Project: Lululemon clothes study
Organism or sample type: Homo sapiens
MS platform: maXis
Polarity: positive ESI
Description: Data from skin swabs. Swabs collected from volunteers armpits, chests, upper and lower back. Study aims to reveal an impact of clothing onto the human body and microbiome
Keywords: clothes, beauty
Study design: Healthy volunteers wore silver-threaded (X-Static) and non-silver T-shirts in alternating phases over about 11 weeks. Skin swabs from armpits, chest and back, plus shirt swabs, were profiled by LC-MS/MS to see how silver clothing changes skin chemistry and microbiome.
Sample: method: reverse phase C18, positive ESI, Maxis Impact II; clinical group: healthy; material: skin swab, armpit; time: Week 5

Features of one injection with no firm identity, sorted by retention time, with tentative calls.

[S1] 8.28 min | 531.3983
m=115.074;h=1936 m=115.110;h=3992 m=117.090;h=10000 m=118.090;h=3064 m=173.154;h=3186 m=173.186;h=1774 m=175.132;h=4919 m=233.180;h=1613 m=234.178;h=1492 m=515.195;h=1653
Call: Not annotated.

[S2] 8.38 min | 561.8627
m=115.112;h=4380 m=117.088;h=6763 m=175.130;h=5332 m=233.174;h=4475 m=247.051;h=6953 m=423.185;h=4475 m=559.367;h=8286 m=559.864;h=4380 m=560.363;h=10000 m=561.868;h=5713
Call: No annotation.

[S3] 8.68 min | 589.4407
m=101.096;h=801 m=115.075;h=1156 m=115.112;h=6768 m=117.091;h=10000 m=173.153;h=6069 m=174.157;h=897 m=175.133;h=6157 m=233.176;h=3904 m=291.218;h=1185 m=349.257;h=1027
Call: Formula candidates: C31H61N2O8+, score 0.30.

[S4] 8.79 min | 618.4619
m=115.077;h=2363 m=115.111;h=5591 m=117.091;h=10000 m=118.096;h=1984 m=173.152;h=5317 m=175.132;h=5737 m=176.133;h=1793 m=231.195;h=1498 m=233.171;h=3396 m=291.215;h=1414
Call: Low-mass fragments fit 115.077 C6H11O2+.

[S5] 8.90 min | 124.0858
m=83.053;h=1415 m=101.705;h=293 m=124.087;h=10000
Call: The ion is C6H10N3+. A better scan would help confirm this.

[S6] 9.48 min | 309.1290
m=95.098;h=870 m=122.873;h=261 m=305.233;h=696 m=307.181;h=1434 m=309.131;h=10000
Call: Tentative composition C14H22NaO6+. Another ion of the same compound would help confirm this.

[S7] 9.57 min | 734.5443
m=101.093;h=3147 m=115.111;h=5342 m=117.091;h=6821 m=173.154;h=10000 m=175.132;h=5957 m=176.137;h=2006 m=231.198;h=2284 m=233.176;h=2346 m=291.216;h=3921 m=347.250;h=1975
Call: No confident match or formula.

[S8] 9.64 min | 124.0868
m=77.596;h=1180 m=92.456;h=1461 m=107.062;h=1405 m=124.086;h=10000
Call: The ion is C6H10N3+. A better scan would help confirm this.
